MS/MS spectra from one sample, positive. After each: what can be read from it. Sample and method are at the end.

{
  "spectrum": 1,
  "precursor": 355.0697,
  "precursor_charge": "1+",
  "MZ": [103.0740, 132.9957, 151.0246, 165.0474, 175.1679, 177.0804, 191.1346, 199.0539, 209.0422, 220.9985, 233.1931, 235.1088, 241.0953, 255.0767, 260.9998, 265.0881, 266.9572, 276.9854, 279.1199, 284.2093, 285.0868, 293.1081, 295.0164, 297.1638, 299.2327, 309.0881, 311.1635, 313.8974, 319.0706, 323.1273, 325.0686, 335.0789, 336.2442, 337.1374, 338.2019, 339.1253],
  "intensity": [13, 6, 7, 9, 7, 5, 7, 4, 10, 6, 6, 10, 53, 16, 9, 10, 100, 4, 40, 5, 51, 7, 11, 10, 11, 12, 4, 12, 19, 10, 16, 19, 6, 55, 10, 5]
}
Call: Reads as siloxane background ion. A better scan would help confirm this. RT 5.2 min.

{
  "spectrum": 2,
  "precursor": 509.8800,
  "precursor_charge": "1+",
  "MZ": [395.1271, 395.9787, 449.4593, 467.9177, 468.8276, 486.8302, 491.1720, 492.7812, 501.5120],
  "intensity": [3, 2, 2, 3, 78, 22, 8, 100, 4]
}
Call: Reads as inorganic or metal-containing ion. RT 5.4 min.

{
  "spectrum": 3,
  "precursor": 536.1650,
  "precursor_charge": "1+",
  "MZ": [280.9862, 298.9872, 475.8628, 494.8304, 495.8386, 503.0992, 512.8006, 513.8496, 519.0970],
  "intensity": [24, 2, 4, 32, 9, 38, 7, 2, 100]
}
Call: Reads as siloxane background ion. A better scan would help confirm this. RT 5.5 min.

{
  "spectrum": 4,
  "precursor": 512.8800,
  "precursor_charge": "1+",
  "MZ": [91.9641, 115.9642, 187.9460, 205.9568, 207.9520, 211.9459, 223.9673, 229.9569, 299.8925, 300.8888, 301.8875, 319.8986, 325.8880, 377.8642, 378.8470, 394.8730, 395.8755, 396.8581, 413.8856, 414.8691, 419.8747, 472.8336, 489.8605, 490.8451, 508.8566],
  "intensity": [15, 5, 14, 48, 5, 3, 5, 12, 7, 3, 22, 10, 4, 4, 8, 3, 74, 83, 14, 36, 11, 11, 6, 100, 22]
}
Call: Reads as inorganic or metal-containing ion. RT 5.5 min.

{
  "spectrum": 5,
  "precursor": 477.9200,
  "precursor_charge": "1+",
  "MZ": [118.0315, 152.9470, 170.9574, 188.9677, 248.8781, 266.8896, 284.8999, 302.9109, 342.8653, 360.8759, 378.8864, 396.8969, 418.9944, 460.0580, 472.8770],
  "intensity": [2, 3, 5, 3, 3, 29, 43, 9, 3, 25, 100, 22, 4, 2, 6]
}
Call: Reads as inorganic or metal-containing ion. RT 5.6 min.

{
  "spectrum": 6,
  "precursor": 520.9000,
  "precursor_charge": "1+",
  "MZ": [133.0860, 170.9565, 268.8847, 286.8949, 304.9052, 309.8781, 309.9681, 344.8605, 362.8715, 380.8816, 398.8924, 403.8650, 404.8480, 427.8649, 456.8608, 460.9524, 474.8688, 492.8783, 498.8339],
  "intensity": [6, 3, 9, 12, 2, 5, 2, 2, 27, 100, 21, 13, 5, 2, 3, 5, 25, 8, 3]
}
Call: Reads as inorganic or metal-containing ion. RT 5.6 min.

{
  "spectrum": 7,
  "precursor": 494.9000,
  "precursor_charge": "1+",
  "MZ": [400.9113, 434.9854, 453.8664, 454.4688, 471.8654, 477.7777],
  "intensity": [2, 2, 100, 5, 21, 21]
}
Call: Reads as inorganic or metal-containing ion. RT 5.6 min.

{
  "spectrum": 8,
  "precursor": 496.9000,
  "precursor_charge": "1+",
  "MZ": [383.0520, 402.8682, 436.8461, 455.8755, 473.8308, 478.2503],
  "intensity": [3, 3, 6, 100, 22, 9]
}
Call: Reads as inorganic or metal-containing ion. A better scan would help confirm this. RT 5.7 min.

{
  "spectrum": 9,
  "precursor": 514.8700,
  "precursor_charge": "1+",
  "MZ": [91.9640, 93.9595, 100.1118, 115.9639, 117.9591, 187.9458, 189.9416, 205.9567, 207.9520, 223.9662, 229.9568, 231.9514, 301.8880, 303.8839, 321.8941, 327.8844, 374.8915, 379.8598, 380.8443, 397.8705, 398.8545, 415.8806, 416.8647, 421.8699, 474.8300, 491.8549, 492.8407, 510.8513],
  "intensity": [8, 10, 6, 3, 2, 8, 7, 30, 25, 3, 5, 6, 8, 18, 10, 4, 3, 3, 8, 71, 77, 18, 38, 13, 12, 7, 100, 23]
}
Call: Reads as inorganic or metal-containing ion. RT 5.7 min.

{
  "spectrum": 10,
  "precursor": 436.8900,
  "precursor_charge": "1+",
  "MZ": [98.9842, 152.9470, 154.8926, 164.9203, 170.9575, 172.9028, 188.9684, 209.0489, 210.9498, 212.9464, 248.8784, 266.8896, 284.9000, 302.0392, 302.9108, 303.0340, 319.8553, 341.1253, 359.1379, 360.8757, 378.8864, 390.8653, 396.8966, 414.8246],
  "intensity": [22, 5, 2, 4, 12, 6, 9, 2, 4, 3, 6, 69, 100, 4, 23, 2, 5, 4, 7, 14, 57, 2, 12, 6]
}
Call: Reads as inorganic or metal-containing ion. RT 5.7 min.

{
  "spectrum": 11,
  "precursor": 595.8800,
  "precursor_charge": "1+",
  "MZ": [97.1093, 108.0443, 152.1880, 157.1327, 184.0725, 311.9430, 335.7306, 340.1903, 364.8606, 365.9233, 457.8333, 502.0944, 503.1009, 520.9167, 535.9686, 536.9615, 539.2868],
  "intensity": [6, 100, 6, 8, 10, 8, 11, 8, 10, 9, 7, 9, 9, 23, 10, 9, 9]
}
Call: Reads as inorganic or metal-containing ion. A better scan would help confirm this. RT 5.8 min.

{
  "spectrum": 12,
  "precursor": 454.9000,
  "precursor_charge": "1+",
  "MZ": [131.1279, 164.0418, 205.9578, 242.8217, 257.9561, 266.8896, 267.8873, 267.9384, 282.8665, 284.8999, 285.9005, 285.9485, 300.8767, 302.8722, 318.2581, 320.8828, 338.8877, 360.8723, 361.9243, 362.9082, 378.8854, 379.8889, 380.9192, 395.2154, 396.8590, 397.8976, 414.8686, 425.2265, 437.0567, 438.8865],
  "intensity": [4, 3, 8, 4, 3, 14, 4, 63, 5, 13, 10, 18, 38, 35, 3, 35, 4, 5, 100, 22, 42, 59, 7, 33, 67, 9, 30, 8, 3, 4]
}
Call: Reads as inorganic or metal-containing ion. RT 5.9 min.

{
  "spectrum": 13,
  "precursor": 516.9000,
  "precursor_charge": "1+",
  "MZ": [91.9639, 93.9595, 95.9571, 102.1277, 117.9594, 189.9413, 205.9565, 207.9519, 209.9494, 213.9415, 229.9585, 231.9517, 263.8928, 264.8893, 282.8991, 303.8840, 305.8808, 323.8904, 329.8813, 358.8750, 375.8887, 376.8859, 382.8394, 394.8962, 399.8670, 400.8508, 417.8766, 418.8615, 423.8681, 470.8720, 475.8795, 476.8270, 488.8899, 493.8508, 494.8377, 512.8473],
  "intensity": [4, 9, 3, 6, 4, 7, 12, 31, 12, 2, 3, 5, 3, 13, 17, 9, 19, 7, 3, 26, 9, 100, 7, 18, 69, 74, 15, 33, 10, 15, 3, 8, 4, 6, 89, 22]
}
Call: Reads as inorganic or metal-containing ion. RT 6.0 min.

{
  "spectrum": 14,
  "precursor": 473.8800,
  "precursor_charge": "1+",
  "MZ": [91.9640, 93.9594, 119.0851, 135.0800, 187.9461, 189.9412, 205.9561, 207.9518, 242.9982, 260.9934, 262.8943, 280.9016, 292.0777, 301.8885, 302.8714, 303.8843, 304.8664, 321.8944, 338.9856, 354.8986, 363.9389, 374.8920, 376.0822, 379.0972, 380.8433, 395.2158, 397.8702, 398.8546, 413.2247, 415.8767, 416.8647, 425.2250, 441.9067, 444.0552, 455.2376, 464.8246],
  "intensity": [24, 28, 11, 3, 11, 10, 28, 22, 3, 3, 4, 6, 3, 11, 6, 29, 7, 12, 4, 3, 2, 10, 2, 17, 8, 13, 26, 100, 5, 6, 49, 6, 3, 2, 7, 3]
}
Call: Reads as inorganic or metal-containing ion. RT 6.0 min.

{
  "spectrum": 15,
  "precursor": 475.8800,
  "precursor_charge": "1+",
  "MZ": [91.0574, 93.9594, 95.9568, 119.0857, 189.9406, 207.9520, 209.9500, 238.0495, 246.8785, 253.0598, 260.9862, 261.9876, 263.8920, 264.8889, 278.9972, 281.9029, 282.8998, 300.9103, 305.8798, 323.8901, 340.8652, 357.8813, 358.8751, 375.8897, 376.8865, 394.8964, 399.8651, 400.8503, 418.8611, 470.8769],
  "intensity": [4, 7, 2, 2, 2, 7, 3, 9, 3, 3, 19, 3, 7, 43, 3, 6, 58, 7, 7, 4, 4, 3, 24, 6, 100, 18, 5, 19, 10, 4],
  "ann": ["", "", "", "", "", "", "", "", "", "", "C12H5Cl2N3+•", "", "", "C7H3BrClO4+", "", "", "", "", "", "", "", "", "", "", "", "C15H6BrCl2N2O2+ (loss of CNNaO2)", "", "", "", ""]
}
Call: Best ion formula, uncertain: C16H6BrCl2N3NaO4+. RT 6.1 min.

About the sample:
Organism or sample type: Homo sapiens
Mass spectrometer: LTQ Orbitrap Velos
Preparation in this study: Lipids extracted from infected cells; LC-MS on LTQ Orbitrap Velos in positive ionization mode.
This injection: treatment: icSARS-CoV delta ORF6 mutant infection; time: 12 h post-infection; strain: 2B4; method: lipidomics, positive ionization, LTQ Orbitrap Velos; dose: MOI 5; material: cells
Data set: Lipidomics charactarization of SARS infected 2B4 cells positive ionization
Keywords: proteomics
Accession: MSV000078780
